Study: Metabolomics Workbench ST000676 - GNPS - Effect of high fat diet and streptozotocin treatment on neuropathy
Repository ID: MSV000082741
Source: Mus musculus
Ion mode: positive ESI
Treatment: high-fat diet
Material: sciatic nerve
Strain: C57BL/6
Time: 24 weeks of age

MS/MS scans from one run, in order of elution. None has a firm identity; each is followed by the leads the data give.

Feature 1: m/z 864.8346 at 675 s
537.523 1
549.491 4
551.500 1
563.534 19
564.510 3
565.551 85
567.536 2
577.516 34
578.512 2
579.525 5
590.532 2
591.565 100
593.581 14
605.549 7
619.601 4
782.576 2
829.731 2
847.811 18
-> Best ion formula, uncertain: C55H110NO5+. A better scan would help confirm this.

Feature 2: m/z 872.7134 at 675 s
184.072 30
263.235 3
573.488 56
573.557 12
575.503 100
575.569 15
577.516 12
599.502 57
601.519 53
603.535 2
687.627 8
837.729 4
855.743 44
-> Tentatively the lipid PC 42:1 (C50H98NO8P, [M+H]+). Another ion of the same compound would help confirm this.
Assigned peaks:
  m/z 687.627 C45H83O4+ (C5H16NO4P lost)
  m/z 577.516 C37H69O4+
  m/z 575.503 C37H67O4+
  m/z 573.557 C39H73O2+
  m/z 184.072 C5H15NO4P+

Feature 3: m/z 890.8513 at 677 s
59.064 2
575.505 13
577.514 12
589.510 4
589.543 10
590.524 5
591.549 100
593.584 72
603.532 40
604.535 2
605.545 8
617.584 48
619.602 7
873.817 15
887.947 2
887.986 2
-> Best ion formula, uncertain: C57H112NO5+.

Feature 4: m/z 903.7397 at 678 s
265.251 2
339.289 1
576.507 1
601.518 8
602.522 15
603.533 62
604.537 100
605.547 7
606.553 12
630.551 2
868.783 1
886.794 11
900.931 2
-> Best ion formula, uncertain: C57H100NaO6+.

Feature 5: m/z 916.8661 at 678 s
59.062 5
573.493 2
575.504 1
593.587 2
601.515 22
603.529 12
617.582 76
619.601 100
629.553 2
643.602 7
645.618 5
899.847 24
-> Best ion formula, uncertain: C59H114NO5+.
Assigned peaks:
  m/z 645.618 C43H81O3+
  m/z 643.602 C43H79O3+
  m/z 619.601 C41H79O3+
  m/z 617.582 C41H77O3+
  m/z 603.529 C39H71O4+

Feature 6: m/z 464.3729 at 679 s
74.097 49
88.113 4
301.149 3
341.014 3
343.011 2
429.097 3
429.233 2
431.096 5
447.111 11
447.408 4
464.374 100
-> Best ion formula, uncertain: C28H50NO4+. A better scan would help confirm this.

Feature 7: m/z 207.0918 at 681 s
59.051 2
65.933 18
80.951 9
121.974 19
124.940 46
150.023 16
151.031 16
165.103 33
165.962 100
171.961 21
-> Likely inorganic or metal-containing ion. A better scan would help confirm this.

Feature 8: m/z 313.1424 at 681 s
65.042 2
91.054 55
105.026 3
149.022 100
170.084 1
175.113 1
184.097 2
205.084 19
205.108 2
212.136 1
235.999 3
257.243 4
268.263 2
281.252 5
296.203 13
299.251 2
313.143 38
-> Best ion formula, uncertain: C19H21O4+. A better scan would help confirm this.

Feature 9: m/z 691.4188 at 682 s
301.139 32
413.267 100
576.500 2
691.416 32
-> Best ion formula, uncertain: C40H60NaO8+. A better scan would help confirm this.
Assigned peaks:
  m/z 691.416 C40H60NaO8+ precursor
  m/z 301.139 C16H22NaO4+

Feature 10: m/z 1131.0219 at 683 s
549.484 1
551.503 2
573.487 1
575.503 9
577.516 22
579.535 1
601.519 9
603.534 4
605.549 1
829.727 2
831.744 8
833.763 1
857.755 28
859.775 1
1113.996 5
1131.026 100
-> Ion C71H136NO8+, likely [M+NH4]+ of C71H132O8; structure open.

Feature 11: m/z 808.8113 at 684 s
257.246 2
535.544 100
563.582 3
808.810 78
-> Ion C52H106NO4+, likely [M+NH4]+ of C52H102O4; structure open. Class: Fatty Acyls.
Candidates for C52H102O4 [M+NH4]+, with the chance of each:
  0.14 2-hexadecanoyloxyicosyl hexadecanoate, CCCCCCCCCCCCCCCCCCC(COC(=O)CCCCCCCCCCCCCCC)OC(=O)CCCCCCCCCCCCCCC
  0.03 CCCCCCCCCCCCCCCCCCOC(=O)CCCCCCCCCCC(CCCCCC)OC(=O)CCCCCCCCCCCCCCC (in silico)
  0.83 none of these
Assigned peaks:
  m/z 808.810 C52H106NO4+ precursor
  m/z 535.544 C36H71O2+

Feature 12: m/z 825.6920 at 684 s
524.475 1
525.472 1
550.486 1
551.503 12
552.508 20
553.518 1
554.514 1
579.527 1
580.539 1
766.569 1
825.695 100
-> Best ion formula, uncertain: C53H93O6+.
Assigned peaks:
  m/z 825.695 C53H93O6+ precursor
  m/z 551.503 C35H67O4+

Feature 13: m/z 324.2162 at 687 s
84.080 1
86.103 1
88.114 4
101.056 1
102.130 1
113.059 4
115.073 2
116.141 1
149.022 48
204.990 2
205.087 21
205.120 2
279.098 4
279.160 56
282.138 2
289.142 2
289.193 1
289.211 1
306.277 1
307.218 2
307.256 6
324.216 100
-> Best ion formula, uncertain: C18H30NO4+. A better scan would help confirm this.
Assigned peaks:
  m/z 324.216 C18H30NO4+ precursor
  m/z 279.160 C16H23O4+ (C2H7N lost)
  m/z 149.022 C8H5O3+ (C10H25NO lost)
  m/z 113.059 C6H9O2+

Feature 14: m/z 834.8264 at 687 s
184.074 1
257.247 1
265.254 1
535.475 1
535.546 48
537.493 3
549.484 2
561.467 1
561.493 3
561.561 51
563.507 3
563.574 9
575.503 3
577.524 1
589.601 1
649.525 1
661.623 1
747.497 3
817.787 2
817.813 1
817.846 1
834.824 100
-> Best ion formula, uncertain: C54H108NO4+.
Assigned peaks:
  m/z 834.824 C54H108NO4+ precursor
  m/z 563.574 C38H75O2+
  m/z 561.561 C38H73O2+
  m/z 535.546 C36H71O2+

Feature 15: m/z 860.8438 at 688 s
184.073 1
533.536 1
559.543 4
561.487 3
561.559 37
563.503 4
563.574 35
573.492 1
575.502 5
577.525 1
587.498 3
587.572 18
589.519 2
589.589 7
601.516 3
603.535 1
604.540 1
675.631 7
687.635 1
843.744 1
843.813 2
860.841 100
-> Best ion formula, uncertain: C56H110NO4+.
Assigned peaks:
  m/z 860.841 C56H110NO4+ precursor
  m/z 843.813 C56H107O4+ (NH3 lost)
  m/z 675.631 C44H83O4+ (C12H27N lost)
  m/z 589.589 C40H77O2+
  m/z 587.572 C40H75O2+
  m/z 563.574 C38H75O2+
  m/z 563.503 C36H67O4+
  m/z 561.559 C38H73O2+
  m/z 559.543 C38H71O2+

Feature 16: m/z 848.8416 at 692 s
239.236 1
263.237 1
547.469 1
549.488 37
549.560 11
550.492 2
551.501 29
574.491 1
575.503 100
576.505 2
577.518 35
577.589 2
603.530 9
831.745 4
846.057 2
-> Best ion formula, uncertain: C55H110NO4+. Another ion of the same compound would help confirm this.

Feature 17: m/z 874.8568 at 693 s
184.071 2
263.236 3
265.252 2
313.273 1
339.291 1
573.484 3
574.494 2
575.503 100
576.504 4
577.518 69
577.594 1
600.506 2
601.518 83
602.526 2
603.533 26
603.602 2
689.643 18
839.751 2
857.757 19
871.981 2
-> Best ion formula, uncertain: C57H112NO4+. Another ion of the same compound would help confirm this.

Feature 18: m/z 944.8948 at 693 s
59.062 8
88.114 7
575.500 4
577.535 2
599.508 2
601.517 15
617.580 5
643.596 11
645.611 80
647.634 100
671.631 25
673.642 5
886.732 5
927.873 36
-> Best ion formula, uncertain: C61H118NO5+. Another ion of the same compound would help confirm this.
Assigned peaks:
  m/z 927.873 C61H115O5+ (NH3 lost)
  m/z 671.631 C45H83O3+
  m/z 647.634 C43H83O3+
  m/z 575.500 C37H67O4+

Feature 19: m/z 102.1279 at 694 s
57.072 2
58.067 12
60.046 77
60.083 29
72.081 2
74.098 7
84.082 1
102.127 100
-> Best ion formula, uncertain: C6H16N+. Much of the strong signal is not assigned to this ion.

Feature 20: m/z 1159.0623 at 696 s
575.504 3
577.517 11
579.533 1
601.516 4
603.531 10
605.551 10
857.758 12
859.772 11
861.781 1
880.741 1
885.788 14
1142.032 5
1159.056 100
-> Ion C73H140NO8+, likely [M+NH4]+ of C73H136O8; structure open. Class: Glycerolipids.
Candidates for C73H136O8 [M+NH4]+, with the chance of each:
  0.09 CCCCCCCCC=CCCCCCCCC(=O)OCC(COC(=O)CCCCCCCCCCCCCCC)OC(=O)CCCCCCCC(CCCCCCCCC)OC(=O)CCCCCCCC=CCCCCCCCC
  0.05 CCCCCC=CCC=CCCCCCCCC(=O)OCC(COC(=O)CCCCCCCCCCCCCCCCC)OC(=O)CCCCCCCC(CCCCCCCCC)OC(=O)CCCCCCCCCCCCCCC
  0.03 CCCCCC=CCC=CCCCCCCCC(=O)OC(COC(=O)CCCCCCCCCCCCCCCCC)COC(=O)CCCCCCCC(CCCCCCCCC)OC(=O)CCCCCCCCCCCCCCC (in silico)
  0.83 none of these
Assigned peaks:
  m/z 1159.056 C73H140NO8+ precursor
  m/z 1142.032 C73H137O8+ (NH3 lost)
  m/z 885.788 C57H105O6+
  m/z 859.772 C55H103O6+
  m/z 857.758 C55H101O6+

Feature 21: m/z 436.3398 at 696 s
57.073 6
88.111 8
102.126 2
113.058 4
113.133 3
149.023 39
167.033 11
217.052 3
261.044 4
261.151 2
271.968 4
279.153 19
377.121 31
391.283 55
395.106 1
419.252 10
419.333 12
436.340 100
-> Ion C26H46NO4+, likely [M+NH4]+ of C26H42O4; structure open. A better scan would help confirm this.
Assigned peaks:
  m/z 436.340 C26H46NO4+ precursor
  m/z 391.283 C24H39O4+ (C2H7N lost)
  m/z 167.033 C8H7O4+
  m/z 149.023 C8H5O3+
  m/z 113.133 C8H17+

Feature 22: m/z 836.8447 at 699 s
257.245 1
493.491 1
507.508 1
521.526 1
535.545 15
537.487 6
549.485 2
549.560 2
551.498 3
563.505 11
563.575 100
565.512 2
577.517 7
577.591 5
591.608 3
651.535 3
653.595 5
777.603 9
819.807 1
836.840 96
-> Best ion formula, uncertain: C54H110NO4+.
Assigned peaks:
  m/z 836.840 C54H110NO4+ precursor
  m/z 577.591 C39H77O2+
  m/z 563.575 C38H75O2+
  m/z 535.545 C36H71O2+
